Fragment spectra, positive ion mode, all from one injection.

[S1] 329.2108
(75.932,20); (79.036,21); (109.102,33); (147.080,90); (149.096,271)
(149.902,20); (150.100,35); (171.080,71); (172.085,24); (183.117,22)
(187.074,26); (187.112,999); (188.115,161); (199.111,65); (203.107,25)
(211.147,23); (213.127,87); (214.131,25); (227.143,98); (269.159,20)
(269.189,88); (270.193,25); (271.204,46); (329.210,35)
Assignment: [M+H]+ of C21H28O3; a weak lead is methyl 7-oxodehydroabietate, COC(=O)C1(C)CCCC2(C)c3ccc(C(C)C)cc3C(=O)CC12 or something close to it. Likely class: Prenol lipids. tR 870 s.
Ranked candidates for C21H28O3 [M+H]+: methyl 7-oxodehydroabietate, COC(=O)C1(C)CCCC2(C)c3ccc(C(C)C)cc3C(=O)CC12, p=0.30 | COC(=O)C1(C)CCCC2(C)c3cc(O)c(C(C)C)cc3C=CC12, p=0.10 | C=C(C)c1cc(O)cc2c1CCC1C(C)(C(=O)OC)CCCC21C, p=0.08 | none of these, p=0.52
Fragment ions: m/z 329.210 C21H29O3+ (precursor) | m/z 227.143 C16H19O+ | m/z 187.112 C13H15O+ | m/z 171.080 C12H11O+ | m/z 149.096 C10H13O+ | m/z 147.080 C10H11O+

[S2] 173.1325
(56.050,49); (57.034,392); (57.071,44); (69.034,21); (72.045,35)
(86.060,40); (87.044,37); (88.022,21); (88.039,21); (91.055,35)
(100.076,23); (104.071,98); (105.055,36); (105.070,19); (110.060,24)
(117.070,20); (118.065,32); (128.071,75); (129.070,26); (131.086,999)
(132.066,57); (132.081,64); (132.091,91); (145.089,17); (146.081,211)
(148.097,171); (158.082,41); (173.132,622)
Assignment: Ion formula probably C13H17+. The call may need more than this one scan. tR 866 s.
Ranked candidates for C13H18O [M+H-H2O]+: 4-(4-propan-2-ylphenyl)but-3-en-2-ol, CC(O)C=Cc1ccc(C(C)C)cc1, p=0.11 | 2-methyl-3-(4-propan-2-ylphenyl)prop-2-en-1-ol, CC(=Cc1ccc(C(C)C)cc1)CO, p=0.03 | none of these, p=0.86
Fragment ions: m/z 173.132 C13H17+ (precursor) | m/z 131.086 C10H11+ (loss of C3H6) | m/z 57.071 C4H9+

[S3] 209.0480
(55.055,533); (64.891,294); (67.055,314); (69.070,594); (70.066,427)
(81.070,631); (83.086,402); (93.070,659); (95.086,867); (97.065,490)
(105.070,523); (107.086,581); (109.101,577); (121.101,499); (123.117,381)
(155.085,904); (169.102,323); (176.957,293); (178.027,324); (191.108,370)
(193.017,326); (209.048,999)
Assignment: Likely siloxane background ion. This scan alone may not settle the call. tR 863 s.

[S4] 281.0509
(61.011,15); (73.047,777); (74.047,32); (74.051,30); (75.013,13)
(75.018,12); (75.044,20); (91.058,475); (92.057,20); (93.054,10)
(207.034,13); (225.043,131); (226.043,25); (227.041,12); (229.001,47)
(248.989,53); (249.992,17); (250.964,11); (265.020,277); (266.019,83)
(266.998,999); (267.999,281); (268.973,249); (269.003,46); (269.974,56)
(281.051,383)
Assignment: Likely siloxane background ion. tR 868 s.

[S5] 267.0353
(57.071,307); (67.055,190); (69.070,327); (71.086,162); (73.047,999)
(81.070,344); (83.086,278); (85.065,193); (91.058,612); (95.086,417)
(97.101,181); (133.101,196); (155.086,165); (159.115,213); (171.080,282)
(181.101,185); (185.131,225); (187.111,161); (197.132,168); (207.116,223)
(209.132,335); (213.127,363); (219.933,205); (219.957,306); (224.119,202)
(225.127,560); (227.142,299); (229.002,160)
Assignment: No confident formula. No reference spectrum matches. tR 868 s.

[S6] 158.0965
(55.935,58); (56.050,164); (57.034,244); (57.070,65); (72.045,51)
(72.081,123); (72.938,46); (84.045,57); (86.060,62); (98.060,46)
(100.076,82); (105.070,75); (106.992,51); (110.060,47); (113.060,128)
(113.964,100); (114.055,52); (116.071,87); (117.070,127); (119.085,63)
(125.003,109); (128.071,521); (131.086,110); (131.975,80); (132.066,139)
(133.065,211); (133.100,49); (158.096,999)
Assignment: Mass differences fit HCN to 131.086. By mass alone: 131.086 C10H11+, 117.070 C9H9+, 105.070 C8H9+, 57.070 C4H9+. No confident formula. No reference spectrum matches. tR 864 s.

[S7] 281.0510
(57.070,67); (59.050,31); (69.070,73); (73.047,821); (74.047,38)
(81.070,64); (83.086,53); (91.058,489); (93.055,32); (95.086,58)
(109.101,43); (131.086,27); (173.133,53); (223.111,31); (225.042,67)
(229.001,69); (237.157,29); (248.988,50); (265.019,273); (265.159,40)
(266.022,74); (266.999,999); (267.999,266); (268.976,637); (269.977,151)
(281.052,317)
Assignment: Probably not a sample metabolite as such: magnesium adduct ion, MgC8H16NO6Cl+. tR 863 s.

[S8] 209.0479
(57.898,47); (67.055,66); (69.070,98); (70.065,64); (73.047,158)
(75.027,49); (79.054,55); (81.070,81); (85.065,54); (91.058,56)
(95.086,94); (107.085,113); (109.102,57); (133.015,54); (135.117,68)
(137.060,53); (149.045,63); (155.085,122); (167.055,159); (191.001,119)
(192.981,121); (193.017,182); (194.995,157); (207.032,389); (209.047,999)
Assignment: Likely siloxane background ion. This scan alone may not settle the call. tR 869 s.

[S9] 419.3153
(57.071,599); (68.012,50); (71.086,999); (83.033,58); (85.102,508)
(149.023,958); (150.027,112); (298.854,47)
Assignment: C26H43O4+; most likely C26H42O4 as [M+H]+. No structure assigned. tR 865 s.
Ranked candidates for C26H42O4 [M+H]+: Diisononyl phthalate, CC(C)CCCCCCOC(=O)c1ccccc1C(=O)OCCCCCCC(C)C, p=0.30 | Bis(3,5,5-trimethylhexyl) phthalate, CC(CCOC(=O)c1ccccc1C(=O)OCCC(C)CC(C)(C)C)CC(C)(C)C, p=0.05 | bis(2,4-dimethylheptyl) benzene-1,2-dicarboxylate, CCCC(C)CC(C)COC(=O)c1ccccc1C(=O)OCC(C)CC(C)CCC, p=0.03 | none of these, p=0.62
Fragment ions: m/z 149.023 C8H5O3+ | m/z 85.102 C6H13+ | m/z 71.086 C5H11+ | m/z 57.071 C4H9+

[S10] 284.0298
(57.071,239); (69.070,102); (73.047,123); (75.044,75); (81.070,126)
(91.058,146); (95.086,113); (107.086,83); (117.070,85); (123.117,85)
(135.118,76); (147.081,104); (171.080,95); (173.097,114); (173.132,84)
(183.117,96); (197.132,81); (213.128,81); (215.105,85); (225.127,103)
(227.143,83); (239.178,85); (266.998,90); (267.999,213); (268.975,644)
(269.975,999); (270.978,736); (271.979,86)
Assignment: By mass alone: 81.070 C6H9+, 75.044 C3H7O2+, 69.070 C5H9+. No confident formula. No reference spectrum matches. tR 866 s.

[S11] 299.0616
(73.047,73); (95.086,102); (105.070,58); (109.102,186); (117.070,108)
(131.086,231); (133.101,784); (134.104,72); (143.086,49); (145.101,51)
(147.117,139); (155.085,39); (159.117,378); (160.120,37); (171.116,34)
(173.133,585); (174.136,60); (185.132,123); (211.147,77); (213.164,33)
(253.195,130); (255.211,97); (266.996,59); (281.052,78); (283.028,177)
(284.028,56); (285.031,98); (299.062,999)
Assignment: By mass alone: 95.086 C7H11+. No confident formula. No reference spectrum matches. tR 864 s.

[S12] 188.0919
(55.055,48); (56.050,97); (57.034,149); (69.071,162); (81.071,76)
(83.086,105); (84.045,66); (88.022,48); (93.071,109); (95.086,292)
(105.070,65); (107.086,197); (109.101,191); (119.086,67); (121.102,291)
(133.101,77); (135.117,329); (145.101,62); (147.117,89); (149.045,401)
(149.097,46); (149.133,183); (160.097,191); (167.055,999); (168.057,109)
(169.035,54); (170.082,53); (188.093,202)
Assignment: Likely siloxane background ion. tR 864 s.

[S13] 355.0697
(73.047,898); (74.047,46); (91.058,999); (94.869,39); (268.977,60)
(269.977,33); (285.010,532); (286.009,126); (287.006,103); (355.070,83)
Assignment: Likely siloxane background ion. tR 867 s.

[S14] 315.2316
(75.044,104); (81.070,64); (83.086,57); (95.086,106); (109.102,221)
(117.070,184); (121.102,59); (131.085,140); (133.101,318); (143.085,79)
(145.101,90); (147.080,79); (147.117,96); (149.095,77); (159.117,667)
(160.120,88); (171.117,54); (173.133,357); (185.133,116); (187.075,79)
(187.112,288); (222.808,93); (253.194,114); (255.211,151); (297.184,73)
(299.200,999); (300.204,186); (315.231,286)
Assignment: [M+H]+ of C21H30O2; a weak lead is Methyl dehydroabietate, COC(=O)C1(C)CCCC2(C)c3ccc(C(C)C)cc3CCC12 or something close to it. Likely class: Prenol lipids. tR 868 s.
Ranked candidates for C21H30O2 [M+H]+: Methyl dehydroabietate, COC(=O)C1(C)CCCC2(C)c3ccc(C(C)C)cc3CCC12, p=0.27 | none of these, p=0.73
Fragment ions: m/z 315.231 C21H31O2+ (precursor) | m/z 299.200 C20H27O2+ (loss of CH4) | m/z 255.211 C19H27+ (loss of C2H4O2) | m/z 187.112 C13H15O+ | m/z 187.075 C12H11O2+ | m/z 185.133 C14H17+ | m/z 173.133 C13H17+ | m/z 171.117 C13H15+ | m/z 159.117 C12H15+ | m/z 149.095 C10H13O+ | m/z 147.117 C11H15+ | m/z 145.101 C11H13+ | m/z 143.085 C11H11+ | m/z 131.085 C10H11+ | m/z 117.070 C9H9+ | m/z 109.102 C8H13+ | m/z 95.086 C7H11+ | m/z 83.086 C6H11+ | m/z 81.070 C6H9+ | m/z 75.044 C3H7O2+

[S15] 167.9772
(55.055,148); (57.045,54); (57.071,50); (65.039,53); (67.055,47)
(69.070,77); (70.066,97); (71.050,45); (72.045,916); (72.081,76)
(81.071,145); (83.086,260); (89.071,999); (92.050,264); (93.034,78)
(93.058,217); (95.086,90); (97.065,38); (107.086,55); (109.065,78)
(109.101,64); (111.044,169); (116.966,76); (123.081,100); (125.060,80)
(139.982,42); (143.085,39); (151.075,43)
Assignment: No confident formula. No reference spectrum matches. tR 862 s.

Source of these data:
Source given for the study: environmental samples
Mass spectrometer: Q Exactive HF
Preparation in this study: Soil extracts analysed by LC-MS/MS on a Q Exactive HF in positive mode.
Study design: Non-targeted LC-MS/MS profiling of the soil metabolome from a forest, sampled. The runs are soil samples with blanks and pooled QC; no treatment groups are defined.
Setting: forest
Method: positive mode LC-MS/MS, Q Exactive HF
Material: forest soil
Dataset: Tuebingen Forest Soil Meta-Metabolome
